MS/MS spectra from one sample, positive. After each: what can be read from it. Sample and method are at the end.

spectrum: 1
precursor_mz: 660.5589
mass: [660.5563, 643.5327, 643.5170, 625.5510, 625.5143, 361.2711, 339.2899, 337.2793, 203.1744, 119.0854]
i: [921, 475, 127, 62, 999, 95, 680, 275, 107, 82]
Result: Composition C41H74NO5+; not identified further. Class: Glycerolipids. Confidence 1.00. RT = 453 s.
Peak formulas, by exact mass: 119.0854 = C9H11+ | 337.2793 = C24H35N+• | 339.2899 = C21H39O3+ | 643.5327 = C41H71O5+ loss of NH3 | 660.5563 = C41H74NO5+ (precursor)

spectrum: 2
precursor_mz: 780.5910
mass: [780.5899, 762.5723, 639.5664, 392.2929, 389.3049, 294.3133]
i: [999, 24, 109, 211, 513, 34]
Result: Tentatively the lipid PE O-40:5 (C45H82NO7P, [M+H]+). Confidence 0.52. RT = 459 s.
Peak formulas, by exact mass: 389.3049 = C25H41O3+ | 392.2929 = C20H43NO4P+ | 780.5899 = C45H83NO7P+ (precursor)

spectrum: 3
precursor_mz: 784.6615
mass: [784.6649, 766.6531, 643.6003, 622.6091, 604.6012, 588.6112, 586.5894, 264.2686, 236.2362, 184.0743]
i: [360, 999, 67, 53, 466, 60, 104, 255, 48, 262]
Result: Tentative composition C46H90NO8+. This scan alone may not settle the call. RT = 475 s

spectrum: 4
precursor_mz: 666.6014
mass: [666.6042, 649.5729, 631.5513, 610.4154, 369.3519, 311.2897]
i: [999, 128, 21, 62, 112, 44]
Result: Tentative composition C41H80NO5+. RT = 485 s

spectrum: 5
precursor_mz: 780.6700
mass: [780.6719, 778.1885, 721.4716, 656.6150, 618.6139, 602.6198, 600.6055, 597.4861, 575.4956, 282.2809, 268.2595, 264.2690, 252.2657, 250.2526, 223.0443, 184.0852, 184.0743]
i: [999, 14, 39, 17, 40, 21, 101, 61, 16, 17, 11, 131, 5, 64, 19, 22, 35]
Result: Ion C47H90NO7+, likely [M+H-H2O]+ of C47H91NO8; structure open. This scan alone may not settle the call. Confidence 0.75. RT = 490 s.
Peak formulas, by exact mass: 184.0743 = C9H12O4+• | 250.2526 = C17H32N+ | 264.2690 = C18H34N+ | 282.2809 = C18H36NO+ | 575.4956 = C36H65NO4+• | 618.6139 = C45H78+• | 656.6150 = C44H80O3+• | 780.6719 = C47H90NO7+ (precursor)

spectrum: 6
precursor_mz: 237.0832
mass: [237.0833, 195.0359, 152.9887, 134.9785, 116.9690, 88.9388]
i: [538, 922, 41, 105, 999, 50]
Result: Probably not a sample metabolite as such: calcium adduct ion, CaC8H21O3S+. Confidence 0.93. RT = 452 s

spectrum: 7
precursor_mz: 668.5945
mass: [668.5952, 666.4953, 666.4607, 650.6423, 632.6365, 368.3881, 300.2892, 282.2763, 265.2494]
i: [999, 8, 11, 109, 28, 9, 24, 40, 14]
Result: Likely inorganic or metal-containing ion. This scan alone may not settle the call. Confidence 0.77. RT = 488 s

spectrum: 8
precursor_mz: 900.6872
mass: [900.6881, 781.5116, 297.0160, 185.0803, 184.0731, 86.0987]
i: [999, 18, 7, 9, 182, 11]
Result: Tentative composition C54H95NO7P+. This scan alone may not settle the call. Confidence 0.71. RT = 459 s.
Peak formulas, by exact mass: 184.0731 = C5H15NO4P+ | 297.0160 = C12H10O7P+ | 900.6881 = C54H95NO7P+ (precursor)

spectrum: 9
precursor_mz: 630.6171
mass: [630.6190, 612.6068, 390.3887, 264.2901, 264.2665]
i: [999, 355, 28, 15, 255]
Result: Tentative composition C42H80NO2+. Confidence 0.74. RT = 459 s.
Peak formulas, by exact mass: 612.6068 = C42H78NO+ loss of H2O | 630.6190 = C42H80NO2+ (precursor)

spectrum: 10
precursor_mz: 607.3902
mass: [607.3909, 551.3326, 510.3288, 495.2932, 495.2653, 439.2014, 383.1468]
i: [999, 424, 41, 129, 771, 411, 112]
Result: Ion C38H56O4P+, likely [M+H]+ of C38H55O4P; structure open. Class: Organic phosphoric acids and derivatives. Confidence 0.87. RT = 457 s.
Peak formulas, by exact mass: 495.2653 = C30H40O4P+ loss of C8H16 | 551.3326 = C34H48O4P+ loss of C4H8 | 607.3909 = C38H56O4P+ (precursor)
Candidates for C38H55O4P [M+H]+, with the chance of each: 0.16 CC(C)(C)c1ccc(OP(=O)(Oc2ccc(C(C)(C)C)cc2C(C)(C)C)Oc2ccc(C(C)(C)C)cc2C(C)(C)C)cc1 (in silico) | 0.04 (2-tert-butylphenyl) bis(2,4-ditert-butylphenyl) phosphate, CC(C)(C)c1ccc(OP(=O)(Oc2ccccc2C(C)(C)C)Oc2ccc(C(C)(C)C)cc2C(C)(C)C)c(C(C)(C)C)c1 | 0.80 other

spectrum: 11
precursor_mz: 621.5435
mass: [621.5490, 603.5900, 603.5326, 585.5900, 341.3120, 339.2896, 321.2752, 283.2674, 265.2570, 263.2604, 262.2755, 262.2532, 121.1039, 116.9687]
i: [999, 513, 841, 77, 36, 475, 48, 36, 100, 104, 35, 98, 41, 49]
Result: Tentative composition C39H73O5+. RT = 484 s

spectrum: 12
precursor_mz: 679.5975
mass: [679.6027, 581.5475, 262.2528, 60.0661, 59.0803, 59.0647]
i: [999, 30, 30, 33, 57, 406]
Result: Composition C41H79N2O5+; not identified further. This ion alone may not settle the call. RT = 485 s

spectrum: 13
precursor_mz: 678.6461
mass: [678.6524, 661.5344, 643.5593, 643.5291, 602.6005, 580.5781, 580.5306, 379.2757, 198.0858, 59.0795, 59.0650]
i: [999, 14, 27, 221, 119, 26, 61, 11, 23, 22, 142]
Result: Likely inorganic or metal-containing ion. Confidence 0.80. RT = 483 s

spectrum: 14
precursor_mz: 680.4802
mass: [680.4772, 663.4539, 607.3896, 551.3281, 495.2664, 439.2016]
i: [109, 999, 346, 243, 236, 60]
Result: [M+NH4]+ of C42H63O4P, probably Tris(2,4-di-tert-butylphenyl)phosphate, CC(C)(C)c1ccc(OP(=O)(Oc2ccc(C(C)(C)C)cc2C(C)(C)C)Oc2ccc(C(C)(C)C)cc2C(C)(C)C)c(C(C)(C)C)c1. Class: Organic phosphoric acids and derivatives. Confidence 0.73. RT = 457 s.
Peak formulas, by exact mass: 495.2664 = C30H40O4P+ loss of C12H27N | 551.3281 = C34H48O4P+ loss of C8H19N | 607.3896 = C38H56O4P+ loss of C4H11N | 663.4539 = C42H64O4P+ loss of NH3 | 680.4772 = C42H67NO4P+ (precursor)
Candidates for C42H63O4P [M+NH4]+, with the chance of each: 0.73 Tris(2,4-di-tert-butylphenyl)phosphate, CC(C)(C)c1ccc(OP(=O)(Oc2ccc(C(C)(C)C)cc2C(C)(C)C)Oc2ccc(C(C)(C)C)cc2C(C)(C)C)c(C(C)(C)C)c1 | 0.04 tris(3,5-ditert-butylphenyl) phosphate, CC(C)(C)c1cc(OP(=O)(Oc2cc(C(C)(C)C)cc(C(C)(C)C)c2)Oc2cc(C(C)(C)C)cc(C(C)(C)C)c2)cc(C(C)(C)C)c1 | 0.23 other

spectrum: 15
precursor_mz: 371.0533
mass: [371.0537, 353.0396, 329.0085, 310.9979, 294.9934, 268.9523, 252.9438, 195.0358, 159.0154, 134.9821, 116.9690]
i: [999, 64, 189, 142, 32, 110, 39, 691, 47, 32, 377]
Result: Likely metal adduct ion. Confidence 0.78. RT = 502 s

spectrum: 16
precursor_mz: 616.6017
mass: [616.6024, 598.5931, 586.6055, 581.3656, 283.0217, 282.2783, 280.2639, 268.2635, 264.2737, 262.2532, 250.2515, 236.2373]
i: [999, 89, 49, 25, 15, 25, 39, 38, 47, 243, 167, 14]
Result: Tentatively the lipid Cer 41:2;O2 (C41H79NO3, [M+H-H2O]+). Confidence 0.65. RT = 497 s.
Peak formulas, by exact mass: 236.2373 = C16H30N+ | 262.2532 = C18H32N+ | 268.2635 = C17H34NO+ | 280.2639 = C18H34NO+ | 598.5931 = C41H76NO+ loss of H2O | 616.6024 = C41H78NO2+ (precursor)

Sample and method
Organism listed for the study: Homo sapiens/Rattus norvegicus
Sample: method: QTOF positive mode
Study: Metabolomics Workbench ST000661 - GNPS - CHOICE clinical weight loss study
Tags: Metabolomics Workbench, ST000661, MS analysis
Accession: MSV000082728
